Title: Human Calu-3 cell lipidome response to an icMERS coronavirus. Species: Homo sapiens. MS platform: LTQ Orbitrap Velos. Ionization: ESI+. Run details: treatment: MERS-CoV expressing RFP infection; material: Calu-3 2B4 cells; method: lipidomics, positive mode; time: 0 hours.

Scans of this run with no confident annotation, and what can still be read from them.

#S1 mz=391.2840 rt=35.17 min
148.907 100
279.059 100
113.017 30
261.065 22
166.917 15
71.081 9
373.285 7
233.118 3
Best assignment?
Tentative composition C24H39O4+. Much of the strong signal is not assigned to this ion.

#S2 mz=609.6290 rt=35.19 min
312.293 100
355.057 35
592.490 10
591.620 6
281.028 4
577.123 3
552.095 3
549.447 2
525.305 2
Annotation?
Likely siloxane background ion. A better scan would help confirm this.

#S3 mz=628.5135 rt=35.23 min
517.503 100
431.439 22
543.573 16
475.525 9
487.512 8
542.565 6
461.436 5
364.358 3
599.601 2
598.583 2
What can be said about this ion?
Likely inorganic or metal-containing ion.

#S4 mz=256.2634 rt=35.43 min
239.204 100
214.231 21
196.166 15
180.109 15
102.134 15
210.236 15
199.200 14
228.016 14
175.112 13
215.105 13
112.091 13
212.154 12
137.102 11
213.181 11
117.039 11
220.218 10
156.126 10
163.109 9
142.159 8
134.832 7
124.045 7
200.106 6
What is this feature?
Tentative composition C16H34NO+. A better scan would help confirm this.

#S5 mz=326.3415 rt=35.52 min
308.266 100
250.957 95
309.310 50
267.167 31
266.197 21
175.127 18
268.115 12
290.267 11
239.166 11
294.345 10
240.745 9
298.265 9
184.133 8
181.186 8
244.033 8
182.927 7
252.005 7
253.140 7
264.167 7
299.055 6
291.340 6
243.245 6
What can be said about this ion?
The ion is C21H44NO+. A better scan would help confirm this.

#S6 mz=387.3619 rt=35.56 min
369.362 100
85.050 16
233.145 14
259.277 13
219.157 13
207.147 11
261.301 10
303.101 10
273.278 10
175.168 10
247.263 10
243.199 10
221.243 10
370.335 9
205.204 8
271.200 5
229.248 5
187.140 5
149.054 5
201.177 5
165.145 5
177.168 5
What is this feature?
Tentative composition C27H47O+. A better scan would help confirm this. Much of the strong signal is not assigned to this ion.

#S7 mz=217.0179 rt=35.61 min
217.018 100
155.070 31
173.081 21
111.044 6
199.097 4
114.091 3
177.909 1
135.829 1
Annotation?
Low-mass fragments fit 111.044 C6H7O2+. No formula scored well. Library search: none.

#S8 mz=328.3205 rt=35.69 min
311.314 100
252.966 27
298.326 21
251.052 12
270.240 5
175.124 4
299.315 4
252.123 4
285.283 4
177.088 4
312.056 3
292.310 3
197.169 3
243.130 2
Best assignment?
Tentative composition C20H42NO2+. Much of the strong signal is not assigned to this ion.

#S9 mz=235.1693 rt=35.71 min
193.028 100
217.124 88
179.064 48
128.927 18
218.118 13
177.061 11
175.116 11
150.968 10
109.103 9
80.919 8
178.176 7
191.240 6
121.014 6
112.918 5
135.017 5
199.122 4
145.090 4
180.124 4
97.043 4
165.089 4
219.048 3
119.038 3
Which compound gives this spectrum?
Tentative composition C15H23O2+. A better scan would help confirm this. Much of the strong signal is not assigned to this ion.

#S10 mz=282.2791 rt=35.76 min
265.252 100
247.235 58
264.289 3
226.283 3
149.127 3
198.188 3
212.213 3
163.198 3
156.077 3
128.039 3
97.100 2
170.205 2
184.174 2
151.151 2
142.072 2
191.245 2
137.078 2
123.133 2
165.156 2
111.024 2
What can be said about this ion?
Tentative composition C18H36NO+. A better scan would help confirm this.
Peak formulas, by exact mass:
- m/z 265.252 C18H33O+ (NH3 lost)

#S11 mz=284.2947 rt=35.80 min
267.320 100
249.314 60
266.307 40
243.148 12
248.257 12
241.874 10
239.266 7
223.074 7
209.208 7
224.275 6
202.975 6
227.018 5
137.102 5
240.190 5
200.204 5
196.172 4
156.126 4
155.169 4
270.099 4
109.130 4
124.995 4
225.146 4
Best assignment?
Tentative composition C18H38NO+. Much of the strong signal is not assigned to this ion.

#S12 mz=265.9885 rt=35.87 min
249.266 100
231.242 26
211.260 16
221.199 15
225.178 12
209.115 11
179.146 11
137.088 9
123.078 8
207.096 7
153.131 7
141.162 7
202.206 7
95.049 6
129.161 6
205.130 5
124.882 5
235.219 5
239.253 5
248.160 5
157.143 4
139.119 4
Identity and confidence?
Likely inorganic or metal-containing ion. A better scan would help confirm this.

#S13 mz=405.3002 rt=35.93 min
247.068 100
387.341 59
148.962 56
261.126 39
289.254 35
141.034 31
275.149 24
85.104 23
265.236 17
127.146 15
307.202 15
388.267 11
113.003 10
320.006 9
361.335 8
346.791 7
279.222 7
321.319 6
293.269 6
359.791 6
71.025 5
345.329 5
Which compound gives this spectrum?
Tentative composition C25H41O4+. A better scan would help confirm this. Much of the strong signal is not assigned to this ion.

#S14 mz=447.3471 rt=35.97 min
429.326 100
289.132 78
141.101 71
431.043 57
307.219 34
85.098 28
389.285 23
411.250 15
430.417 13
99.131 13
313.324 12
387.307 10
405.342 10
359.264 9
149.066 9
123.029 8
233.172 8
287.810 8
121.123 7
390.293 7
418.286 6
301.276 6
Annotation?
Tentative composition C28H47O4+. A better scan would help confirm this. Much of the strong signal is not assigned to this ion.

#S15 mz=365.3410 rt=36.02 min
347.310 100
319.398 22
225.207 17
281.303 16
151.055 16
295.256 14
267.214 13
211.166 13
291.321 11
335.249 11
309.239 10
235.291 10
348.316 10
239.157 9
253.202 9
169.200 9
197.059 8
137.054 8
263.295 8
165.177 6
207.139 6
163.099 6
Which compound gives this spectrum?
The ion is C24H45O2+. A better scan would help confirm this. Much of the strong signal is not assigned to this ion.

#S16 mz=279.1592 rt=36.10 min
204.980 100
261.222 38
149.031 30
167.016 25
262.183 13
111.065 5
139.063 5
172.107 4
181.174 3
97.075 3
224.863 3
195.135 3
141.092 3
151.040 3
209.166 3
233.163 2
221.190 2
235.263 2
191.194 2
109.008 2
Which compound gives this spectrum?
The ion is C16H23O4+. A better scan would help confirm this. Much of the strong signal is not assigned to this ion.

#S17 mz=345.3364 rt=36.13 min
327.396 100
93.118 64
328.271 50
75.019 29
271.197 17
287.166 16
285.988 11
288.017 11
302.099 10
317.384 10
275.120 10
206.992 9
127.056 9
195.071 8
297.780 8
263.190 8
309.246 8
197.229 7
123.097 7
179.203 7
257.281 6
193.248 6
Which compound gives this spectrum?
Tentative composition C21H45O3+. A better scan would help confirm this. Much of the strong signal is not assigned to this ion.

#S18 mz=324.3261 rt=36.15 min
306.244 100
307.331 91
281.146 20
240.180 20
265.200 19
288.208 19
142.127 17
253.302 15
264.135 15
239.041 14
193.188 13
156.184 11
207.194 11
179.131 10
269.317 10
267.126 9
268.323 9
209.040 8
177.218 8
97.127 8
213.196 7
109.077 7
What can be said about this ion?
The ion is C21H42NO+. A better scan would help confirm this.

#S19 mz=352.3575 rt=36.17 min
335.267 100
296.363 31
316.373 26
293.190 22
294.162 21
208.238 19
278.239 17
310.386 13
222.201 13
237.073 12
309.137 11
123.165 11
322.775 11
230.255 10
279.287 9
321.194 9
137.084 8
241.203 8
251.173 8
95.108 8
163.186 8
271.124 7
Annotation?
Tentative composition C23H46NO+. A better scan would help confirm this.

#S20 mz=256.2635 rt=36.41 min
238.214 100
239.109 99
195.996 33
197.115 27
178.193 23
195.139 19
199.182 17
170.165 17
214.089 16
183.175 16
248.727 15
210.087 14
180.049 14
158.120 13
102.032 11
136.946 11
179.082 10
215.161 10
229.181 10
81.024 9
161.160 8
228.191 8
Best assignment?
Tentative composition C16H34NO+. A better scan would help confirm this.

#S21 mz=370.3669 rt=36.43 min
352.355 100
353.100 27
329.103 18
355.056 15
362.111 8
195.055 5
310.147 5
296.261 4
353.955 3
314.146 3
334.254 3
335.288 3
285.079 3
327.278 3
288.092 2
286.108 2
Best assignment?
Tentative composition C23H48NO2+.

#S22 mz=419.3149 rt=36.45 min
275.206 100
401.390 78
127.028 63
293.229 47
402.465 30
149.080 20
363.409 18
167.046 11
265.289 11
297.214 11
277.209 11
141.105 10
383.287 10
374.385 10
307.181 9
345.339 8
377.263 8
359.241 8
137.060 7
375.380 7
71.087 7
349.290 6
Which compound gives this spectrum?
Tentative composition C26H43O4+. Much of the strong signal is not assigned to this ion.
